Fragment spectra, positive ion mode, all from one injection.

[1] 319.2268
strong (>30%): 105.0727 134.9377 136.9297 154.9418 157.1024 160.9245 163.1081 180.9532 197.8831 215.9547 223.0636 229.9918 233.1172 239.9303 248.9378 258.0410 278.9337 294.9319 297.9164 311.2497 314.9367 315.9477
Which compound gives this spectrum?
Unknown. Retention time: 416 s.

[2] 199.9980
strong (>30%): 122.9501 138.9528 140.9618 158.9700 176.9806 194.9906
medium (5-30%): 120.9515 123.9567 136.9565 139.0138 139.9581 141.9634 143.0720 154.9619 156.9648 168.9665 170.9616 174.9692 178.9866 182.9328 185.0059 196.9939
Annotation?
Best ion formula, uncertain: C4H11NO2PS2+. This scan alone may not settle the call. Some main peaks are unassigned, so the spectrum may be mixed. Retention time: 404 s.

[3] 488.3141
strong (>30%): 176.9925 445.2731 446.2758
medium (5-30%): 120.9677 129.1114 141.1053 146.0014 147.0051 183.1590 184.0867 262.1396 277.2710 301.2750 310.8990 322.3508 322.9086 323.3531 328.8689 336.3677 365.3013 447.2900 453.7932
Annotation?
Likely the lipid LPE O-18:1 (C23H48NO6P, [M+Na]+). Retention time: 417 s.
Peaks:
- 146.0014 C4H5NO3P+
- 176.9925 C3H7NaO5P+
- 301.2750 C18H37O3+ loss of C5H11NNaO3P
- 445.2731 C21H43NaO6P+ loss of C2H5N
- 447.2900 C23H44O6P+ loss of H4NNa

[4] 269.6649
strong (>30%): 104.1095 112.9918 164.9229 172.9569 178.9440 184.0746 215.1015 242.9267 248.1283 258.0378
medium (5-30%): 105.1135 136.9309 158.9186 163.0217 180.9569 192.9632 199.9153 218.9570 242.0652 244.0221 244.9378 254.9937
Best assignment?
Unknown. Retention time: 387 s.

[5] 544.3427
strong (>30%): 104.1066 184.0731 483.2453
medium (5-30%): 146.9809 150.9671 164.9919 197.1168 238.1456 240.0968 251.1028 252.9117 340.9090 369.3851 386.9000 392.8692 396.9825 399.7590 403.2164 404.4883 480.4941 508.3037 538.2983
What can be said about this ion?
Best ion formula, uncertain: C28H51NO7P+. This scan alone may not settle the call. Some main peaks are unassigned, so the spectrum may be mixed. Retention time: 367 s.

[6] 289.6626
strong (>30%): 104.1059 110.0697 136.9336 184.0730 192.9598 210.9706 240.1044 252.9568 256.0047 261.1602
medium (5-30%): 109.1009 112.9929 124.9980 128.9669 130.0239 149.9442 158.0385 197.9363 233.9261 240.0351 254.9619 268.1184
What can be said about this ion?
No annotation. Retention time: 385 s.

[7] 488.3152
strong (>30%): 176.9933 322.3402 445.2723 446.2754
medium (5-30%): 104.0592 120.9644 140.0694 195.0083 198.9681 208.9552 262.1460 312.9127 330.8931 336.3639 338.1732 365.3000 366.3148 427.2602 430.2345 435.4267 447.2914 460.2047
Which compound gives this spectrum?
Likely the lipid LPE O-18:1 (C23H48NO6P, [M+Na]+). Retention time: 416 s.
Peaks:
- 140.0694 C5H11NNaO2+
- 176.9933 C3H7NaO5P+
- 366.3148 C19H45NO3P+ loss of C4H3NaO3
- 427.2602 C21H41NaO5P+ loss of C2H7NO
- 430.2345 C19H38NNaO6P+ loss of C4H10
- 445.2723 C21H43NaO6P+ loss of C2H5N
- 447.2914 C23H44O6P+ loss of H4NNa

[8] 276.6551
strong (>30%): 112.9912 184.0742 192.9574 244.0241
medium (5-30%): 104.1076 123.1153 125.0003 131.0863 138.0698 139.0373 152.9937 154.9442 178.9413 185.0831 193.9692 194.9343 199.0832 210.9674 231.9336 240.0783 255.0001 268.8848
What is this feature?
No confident match or formula. Retention time: 378 s.

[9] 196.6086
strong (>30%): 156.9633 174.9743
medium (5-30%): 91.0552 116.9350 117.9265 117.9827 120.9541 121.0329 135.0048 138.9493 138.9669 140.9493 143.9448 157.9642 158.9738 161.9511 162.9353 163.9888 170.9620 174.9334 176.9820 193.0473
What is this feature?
Reads as inorganic or metal-containing ion. Retention time: 391 s.

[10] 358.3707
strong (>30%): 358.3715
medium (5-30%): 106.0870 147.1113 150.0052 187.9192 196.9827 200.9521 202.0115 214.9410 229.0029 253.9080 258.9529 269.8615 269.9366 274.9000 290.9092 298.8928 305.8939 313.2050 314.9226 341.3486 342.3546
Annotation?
Best ion formula, uncertain: C22H48NO2+. Some main peaks are unassigned, so the spectrum may be mixed. Retention time: 408 s.

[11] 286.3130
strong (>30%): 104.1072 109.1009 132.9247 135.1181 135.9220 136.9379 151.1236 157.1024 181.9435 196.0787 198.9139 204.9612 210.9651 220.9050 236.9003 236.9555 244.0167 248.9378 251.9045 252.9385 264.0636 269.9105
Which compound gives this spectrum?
Best ion formula, uncertain: C18H40NO+. Some main peaks are unassigned, so the spectrum may be mixed. Retention time: 412 s.

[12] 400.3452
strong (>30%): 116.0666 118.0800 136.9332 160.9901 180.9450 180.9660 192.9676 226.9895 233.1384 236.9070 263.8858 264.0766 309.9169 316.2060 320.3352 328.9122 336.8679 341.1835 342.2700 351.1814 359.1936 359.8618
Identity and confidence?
Best ion formula, uncertain: C23H46NO4+. Some main peaks are unassigned, so the spectrum may be mixed. Retention time: 394 s.

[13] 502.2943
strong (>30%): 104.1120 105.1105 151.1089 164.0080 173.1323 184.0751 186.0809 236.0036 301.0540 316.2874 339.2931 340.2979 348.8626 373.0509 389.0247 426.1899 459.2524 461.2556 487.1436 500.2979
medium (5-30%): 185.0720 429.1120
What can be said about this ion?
Tentatively the lipid LPE 18:1 (C23H46NO7P, [M+Na]+). Retention time: 376 s.

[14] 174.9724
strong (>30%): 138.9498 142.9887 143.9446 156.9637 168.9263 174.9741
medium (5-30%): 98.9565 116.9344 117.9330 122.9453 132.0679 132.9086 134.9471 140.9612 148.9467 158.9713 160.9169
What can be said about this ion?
Reads as inorganic or metal-containing ion. Retention time: 363 s.

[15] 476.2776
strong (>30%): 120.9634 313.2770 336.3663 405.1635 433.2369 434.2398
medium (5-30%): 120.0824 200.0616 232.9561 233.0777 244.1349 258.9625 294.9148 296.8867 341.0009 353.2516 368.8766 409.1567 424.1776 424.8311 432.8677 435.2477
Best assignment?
Ion formula C21H44NNaO7P+; adduct and structure open. This scan alone may not settle the call. Retention time: 373 s.

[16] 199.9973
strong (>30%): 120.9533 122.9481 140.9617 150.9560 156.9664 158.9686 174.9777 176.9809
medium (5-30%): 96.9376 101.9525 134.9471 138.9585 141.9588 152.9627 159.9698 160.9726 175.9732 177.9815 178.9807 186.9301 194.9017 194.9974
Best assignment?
Reads as inorganic or metal-containing ion. Retention time: 368 s.

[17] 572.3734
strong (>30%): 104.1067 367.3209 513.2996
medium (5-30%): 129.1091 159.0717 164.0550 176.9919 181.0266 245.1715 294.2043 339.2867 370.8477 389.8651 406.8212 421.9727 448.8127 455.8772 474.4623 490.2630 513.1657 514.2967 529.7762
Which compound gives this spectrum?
C28H56NNaO7P+; most likely C28H56NO7P as [M+Na]+. No structure assigned. Class: Glycerophospholipids. Retention time: 419 s.
Peaks:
- 104.1067 C5H14NO+
- 294.2043 C15H29NNaO3+
- 513.2996 C25H47NaO7P+ loss of C3H9N

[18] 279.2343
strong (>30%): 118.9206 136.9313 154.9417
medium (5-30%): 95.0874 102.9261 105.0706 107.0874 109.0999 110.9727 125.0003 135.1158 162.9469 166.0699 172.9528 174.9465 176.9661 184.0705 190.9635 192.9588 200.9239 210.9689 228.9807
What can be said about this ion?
Best ion formula, uncertain: C18H31O2+. This scan alone may not settle the call. Some main peaks are unassigned, so the spectrum may be mixed. Retention time: 381 s.

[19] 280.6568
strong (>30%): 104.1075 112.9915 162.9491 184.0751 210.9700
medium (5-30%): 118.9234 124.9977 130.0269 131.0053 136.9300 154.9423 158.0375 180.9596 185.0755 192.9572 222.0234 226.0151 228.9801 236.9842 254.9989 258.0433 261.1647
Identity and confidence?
Reads as inorganic or metal-containing ion. Retention time: 387 s.

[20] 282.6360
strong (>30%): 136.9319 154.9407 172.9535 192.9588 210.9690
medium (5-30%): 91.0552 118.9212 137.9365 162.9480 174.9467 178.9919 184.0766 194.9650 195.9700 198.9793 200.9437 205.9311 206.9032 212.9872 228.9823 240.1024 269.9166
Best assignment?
Reads as inorganic or metal-containing ion. Retention time: 405 s.

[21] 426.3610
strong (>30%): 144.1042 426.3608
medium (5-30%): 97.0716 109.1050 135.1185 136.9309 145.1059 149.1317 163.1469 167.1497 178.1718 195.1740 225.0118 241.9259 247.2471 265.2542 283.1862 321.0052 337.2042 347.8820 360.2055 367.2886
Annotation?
Best ion formula, uncertain: C25H48NO4+. Some main peaks are unassigned, so the spectrum may be mixed. Retention time: 399 s.

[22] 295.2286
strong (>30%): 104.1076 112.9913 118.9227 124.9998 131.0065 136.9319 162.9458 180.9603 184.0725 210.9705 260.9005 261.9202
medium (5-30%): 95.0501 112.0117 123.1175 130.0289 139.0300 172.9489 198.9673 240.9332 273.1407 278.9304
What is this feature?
Unknown. Retention time: 395 s.

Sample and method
Sample origin: Homo sapiens
MS platform: maXis
Study design: Mucus samples from cystic fibrosis patients (paired lung and sinus), non-CF sinusitis patients and healthy controls were profiled by LC-MS/MS. The design allows comparing sample site (lung vs sinus) within patients.
Preparation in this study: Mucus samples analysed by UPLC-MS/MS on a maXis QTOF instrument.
Run details: material: sinus mucus
Data set: CF sinusitis samples
MassIVE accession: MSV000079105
